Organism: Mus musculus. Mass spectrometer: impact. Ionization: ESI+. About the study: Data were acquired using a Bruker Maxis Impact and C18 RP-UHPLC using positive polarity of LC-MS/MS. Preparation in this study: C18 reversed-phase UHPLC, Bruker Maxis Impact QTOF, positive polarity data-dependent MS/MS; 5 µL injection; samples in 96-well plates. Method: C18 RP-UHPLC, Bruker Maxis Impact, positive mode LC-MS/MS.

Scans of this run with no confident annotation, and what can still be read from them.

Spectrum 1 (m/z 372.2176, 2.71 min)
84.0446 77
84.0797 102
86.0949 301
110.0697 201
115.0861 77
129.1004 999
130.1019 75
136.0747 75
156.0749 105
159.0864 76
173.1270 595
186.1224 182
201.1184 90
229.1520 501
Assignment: By mass alone: 115.0861 C5H11N2O+, 86.0949 C5H12N+, 84.0797 C5H10N+, 84.0446 C4H6NO+.

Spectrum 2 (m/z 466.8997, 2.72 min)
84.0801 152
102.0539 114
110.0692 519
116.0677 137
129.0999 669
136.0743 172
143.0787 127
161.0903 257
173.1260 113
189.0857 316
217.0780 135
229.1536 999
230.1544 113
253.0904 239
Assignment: By mass alone: 102.0539 C4H8NO2+, 84.0801 C5H10N+.

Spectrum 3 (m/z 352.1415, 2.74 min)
110.0705 106
120.0093 999 C3H6NO2S+
120.0794 713 C8H10N+
121.0990 121 C9H13+
132.0086 111
149.0931 328
162.0902 117 C10H12NO+
167.0800 109
177.0869 125
207.1098 254
213.0838 177
224.1081 138 C12H18NOS+
231.0972 300
252.1001 269
Assignment: Likely formula C14H25NO7S ([M+H]+, ion C14H26NO7S+). This scan alone may not settle the call. Confidence 0.73.

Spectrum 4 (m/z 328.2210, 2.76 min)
70.0645 261 C4H8N+
84.0798 81 C5H10N+
86.0954 153 C5H12N+
110.0692 58 C5H8N3+
120.0769 69
136.0743 135 C8H10NO+
169.1363 47
175.1185 40
182.0455 71
183.1464 40 C10H19N2O+
208.0289 46
215.1369 999 C10H19N2O3+
216.1392 108
Assignment: Tentatively Ile-Pro-Val, CCC(C)C(N)C(=O)N1CCCC1C(=O)NC(C(=O)O)C(C)C or a related isomer (C16H29N3O4, [M+H]+). Confidence 0.52.
Chance of each structure for C16H29N3O4 [M+H]+: Leu-Pro-Val, CC(C)CC(N)C(=O)N1CCCC1C(=O)NC(C(=O)O)C(C)C: 0.27; Ile-Pro-Val, CCC(C)C(N)C(=O)N1CCCC1C(=O)NC(C(=O)O)C(C)C: 0.23; something else: 0.50

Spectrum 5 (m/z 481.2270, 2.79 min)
70.0647 168 C4H8N+
133.0592 122 C4H9N2O3+
147.0748 175 C5H11N2O3+
175.0687 149 C6H11N2O4+
189.0853 170 C7H13N2O4+
199.0691 129 C8H11N2O4+
213.0856 279 C9H13N2O4+
217.0798 288 C8H13N2O5+
226.0798 130 C9H12N3O4+
230.1113 999 C9H16N3O4+
244.0918 229
259.0925 192
346.1243 248 C18H20NO6+
373.1340 118
Assignment: Ion formula probably C22H33N4O8+. This scan alone may not settle the call. Confidence 0.55.

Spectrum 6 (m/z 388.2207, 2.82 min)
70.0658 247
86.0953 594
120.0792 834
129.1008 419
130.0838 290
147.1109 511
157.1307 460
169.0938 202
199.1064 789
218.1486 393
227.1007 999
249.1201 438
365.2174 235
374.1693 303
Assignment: By mass alone: 147.1109 C6H15N2O2+, 120.0792 C8H10N+, 86.0953 C5H12N+.

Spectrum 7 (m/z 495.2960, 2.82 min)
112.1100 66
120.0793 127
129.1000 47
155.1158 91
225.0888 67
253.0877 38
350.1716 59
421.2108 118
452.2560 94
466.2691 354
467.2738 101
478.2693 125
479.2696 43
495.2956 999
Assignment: Likely formula C28H38N4O4 ([M+H]+, ion C28H39N4O4+).

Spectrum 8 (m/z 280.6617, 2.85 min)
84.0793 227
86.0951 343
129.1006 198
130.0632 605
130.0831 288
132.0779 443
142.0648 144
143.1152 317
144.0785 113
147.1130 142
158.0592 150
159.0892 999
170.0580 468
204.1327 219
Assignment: No confident match or formula.

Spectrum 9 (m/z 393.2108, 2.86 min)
84.0437 119 C4H6NO+
86.0954 112 C5H12N+
110.0688 269
116.0683 71
120.0825 90
129.1016 73 C6H13N2O+
136.0741 161 C8H10NO+
155.0851 69 C12H11+
175.1163 191 C6H15N4O2+
178.0574 76
217.0804 71 C8H13N2O5+
260.0824 89
274.0780 75
393.2063 999 C19H29N4O5+ (precursor)
Assignment: Ion formula probably C19H29N4O5+. Another ion of the same compound would help confirm this. Confidence 0.56.

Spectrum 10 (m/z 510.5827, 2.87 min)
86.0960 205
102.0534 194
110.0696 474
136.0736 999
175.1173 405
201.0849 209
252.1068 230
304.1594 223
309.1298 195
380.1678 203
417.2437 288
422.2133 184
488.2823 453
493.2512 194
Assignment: By mass alone: 102.0534 C4H8NO2+, 86.0960 C5H12N+.

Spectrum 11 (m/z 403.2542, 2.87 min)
84.0442 203 C4H6NO+
86.0952 632 C5H12N+
102.0539 426 C4H8NO2+
157.1317 919 C8H17N2O+
167.0797 999 C8H11N2O2+
173.1276 330 C8H17N2O2+
184.1062 298 C8H14N3O2+
185.1263 418 C9H17N2O2+
201.1217 223 C9H17N2O3+
214.0983 423
219.1320 604 C9H19N2O4+
232.1093 258
242.0947 230
243.0781 223
Assignment: Likely formula C18H34N4O6 ([M+H]+, ion C18H35N4O6+). This scan alone may not settle the call. Confidence 0.93.
Chance of each structure for C18H34N4O6 [M+H]+: CC(C)CC(NC(=O)C(C)N)C(=O)NC(C(=O)NC(C(=O)O)C(C)C)C(C)O (in silico): 0.07; CCC(C)C(NC(=O)C(C)N)C(=O)NC(C(=O)NC(C(=O)O)C(C)C)C(C)O (in silico): 0.03; something else: 0.90

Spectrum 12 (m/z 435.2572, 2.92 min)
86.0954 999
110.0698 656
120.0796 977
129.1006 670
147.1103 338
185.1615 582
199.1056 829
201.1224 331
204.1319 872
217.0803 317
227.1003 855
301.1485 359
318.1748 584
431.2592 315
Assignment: By mass alone: 147.1103 C6H15N2O2+, 120.0796 C8H10N+, 86.0954 C5H12N+.

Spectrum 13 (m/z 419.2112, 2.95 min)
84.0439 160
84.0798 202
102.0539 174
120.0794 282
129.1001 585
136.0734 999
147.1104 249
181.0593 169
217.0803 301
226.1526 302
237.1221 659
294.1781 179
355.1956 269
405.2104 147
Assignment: By mass alone: 147.1104 C6H15N2O2+, 120.0794 C8H10N+, 102.0539 C4H8NO2+, 84.0798 C5H10N+, 84.0439 C4H6NO+.

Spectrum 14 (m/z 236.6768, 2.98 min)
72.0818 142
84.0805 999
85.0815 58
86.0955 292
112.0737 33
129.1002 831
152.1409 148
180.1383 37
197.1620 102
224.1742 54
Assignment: No confident match or formula.

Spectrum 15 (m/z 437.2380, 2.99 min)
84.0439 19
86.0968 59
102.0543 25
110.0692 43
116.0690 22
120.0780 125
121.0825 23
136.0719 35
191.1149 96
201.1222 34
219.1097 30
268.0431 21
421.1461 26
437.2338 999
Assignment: By mass alone: 116.0690 C5H10NO2+, 102.0543 C4H8NO2+, 86.0968 C5H12N+, 84.0439 C4H6NO+.

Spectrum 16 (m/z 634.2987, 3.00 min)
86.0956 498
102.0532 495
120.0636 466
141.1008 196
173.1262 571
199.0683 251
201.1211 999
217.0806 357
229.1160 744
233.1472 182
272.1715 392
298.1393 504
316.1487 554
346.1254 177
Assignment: By mass alone: 120.0636 C4H10NO3+, 102.0532 C4H8NO2+, 86.0956 C5H12N+.

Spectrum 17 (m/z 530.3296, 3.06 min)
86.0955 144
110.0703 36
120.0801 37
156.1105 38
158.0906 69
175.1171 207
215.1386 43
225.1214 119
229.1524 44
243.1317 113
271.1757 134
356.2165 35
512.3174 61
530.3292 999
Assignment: Losses from the precursor: H2O to 512.3174. By mass alone: 120.0801 C8H10N+, 86.0955 C5H12N+. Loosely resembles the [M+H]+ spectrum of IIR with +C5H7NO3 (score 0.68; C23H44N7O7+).

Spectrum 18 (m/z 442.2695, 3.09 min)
72.0809 42 C4H10N+
107.0479 123 C7H7O+
149.0584 49 C9H9O2+
205.1312 181 C12H17N2O+
206.1159 999 C12H16NO2+
207.1186 131
220.1306 64 C13H18NO2+
223.1421 35
276.2046 89 C16H26N3O+
277.1894 157 C16H25N2O2+
294.2156 91 C16H28N3O2+
425.2422 68 C25H33N2O4+ loss of NH3
426.2458 32
442.2692 219 C25H36N3O4+ (precursor)
Assignment: Likely formula C25H35N3O4 ([M+H]+, ion C25H36N3O4+). Confidence 0.88.
Chance of each structure for C25H35N3O4 [M+H]+: NCCCCN(CCCNC(=O)CCc1ccc(O)cc1)C(=O)CCc1ccc(O)cc1 (in silico): 0.11; O=C(CCc1ccc(O)cc1)NCCCCNCCCNC(=O)CCc1ccc(O)cc1 (in silico): 0.05; something else: 0.84

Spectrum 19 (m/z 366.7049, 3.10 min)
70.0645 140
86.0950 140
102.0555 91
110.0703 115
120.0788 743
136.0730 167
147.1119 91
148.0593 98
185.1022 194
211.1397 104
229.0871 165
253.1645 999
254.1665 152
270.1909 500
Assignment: By mass alone: 86.0950 C5H12N+, 70.0645 C4H8N+.

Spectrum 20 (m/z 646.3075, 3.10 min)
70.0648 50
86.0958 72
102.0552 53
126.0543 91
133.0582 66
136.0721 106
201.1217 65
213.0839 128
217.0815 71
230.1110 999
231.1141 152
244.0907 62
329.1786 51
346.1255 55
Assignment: By mass alone: 126.0543 C6H8NO2+, 102.0552 C4H8NO2+, 86.0958 C5H12N+.

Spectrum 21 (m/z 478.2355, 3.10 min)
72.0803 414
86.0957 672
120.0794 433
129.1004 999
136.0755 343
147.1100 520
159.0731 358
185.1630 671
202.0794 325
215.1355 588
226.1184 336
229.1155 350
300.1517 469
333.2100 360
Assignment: By mass alone: 136.0755 C8H10NO+, 120.0794 C8H10N+, 86.0957 C5H12N+, 72.0803 C4H10N+.

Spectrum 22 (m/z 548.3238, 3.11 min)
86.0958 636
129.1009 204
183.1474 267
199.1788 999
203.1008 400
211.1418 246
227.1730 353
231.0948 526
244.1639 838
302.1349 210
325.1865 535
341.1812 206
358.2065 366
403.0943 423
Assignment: Ion formula probably C27H50NO8S+. This spectrum alone may not be enough to confirm it. Some main peaks are unassigned, so the spectrum may be mixed.

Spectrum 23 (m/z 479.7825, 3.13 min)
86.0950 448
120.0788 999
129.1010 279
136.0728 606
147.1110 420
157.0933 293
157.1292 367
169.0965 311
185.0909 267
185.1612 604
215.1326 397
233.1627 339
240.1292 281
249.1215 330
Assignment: By mass alone: 86.0950 C5H12N+.

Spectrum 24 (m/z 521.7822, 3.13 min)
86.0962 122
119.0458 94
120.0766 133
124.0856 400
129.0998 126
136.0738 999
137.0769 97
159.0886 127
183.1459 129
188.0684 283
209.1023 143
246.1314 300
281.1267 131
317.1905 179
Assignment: By mass alone: 86.0962 C5H12N+.

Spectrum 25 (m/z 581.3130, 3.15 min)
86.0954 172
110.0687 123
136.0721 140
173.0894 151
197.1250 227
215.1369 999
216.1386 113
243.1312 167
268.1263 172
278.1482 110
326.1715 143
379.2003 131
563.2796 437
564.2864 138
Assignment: By mass alone: 86.0954 C5H12N+. Formula candidates: C32H45N4O4S+ (96% of fragment height).

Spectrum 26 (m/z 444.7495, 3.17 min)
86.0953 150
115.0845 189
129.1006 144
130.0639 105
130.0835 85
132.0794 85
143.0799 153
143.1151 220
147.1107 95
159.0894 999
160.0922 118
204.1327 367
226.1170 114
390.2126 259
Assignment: By mass alone: 147.1107 C6H15N2O2+, 132.0794 C9H10N+, 130.0639 C9H8N+, 115.0845 C5H11N2O+, 86.0953 C5H12N+.

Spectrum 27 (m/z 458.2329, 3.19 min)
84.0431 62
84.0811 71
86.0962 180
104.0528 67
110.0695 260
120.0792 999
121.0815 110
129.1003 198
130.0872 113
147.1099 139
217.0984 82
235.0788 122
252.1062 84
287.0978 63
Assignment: By mass alone: 120.0792 C8H10N+, 86.0962 C5H12N+, 84.0811 C5H10N+, 84.0431 C4H6NO+.

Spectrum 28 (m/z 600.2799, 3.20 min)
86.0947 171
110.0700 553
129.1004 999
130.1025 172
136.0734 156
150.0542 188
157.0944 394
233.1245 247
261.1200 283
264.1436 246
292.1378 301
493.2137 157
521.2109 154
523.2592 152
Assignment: By mass alone: 86.0947 C5H12N+.

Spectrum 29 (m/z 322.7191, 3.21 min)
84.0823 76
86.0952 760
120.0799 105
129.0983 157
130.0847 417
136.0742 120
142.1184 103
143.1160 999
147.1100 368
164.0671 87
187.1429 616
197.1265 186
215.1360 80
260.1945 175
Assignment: By mass alone: 120.0799 C8H10N+, 86.0952 C5H12N+.
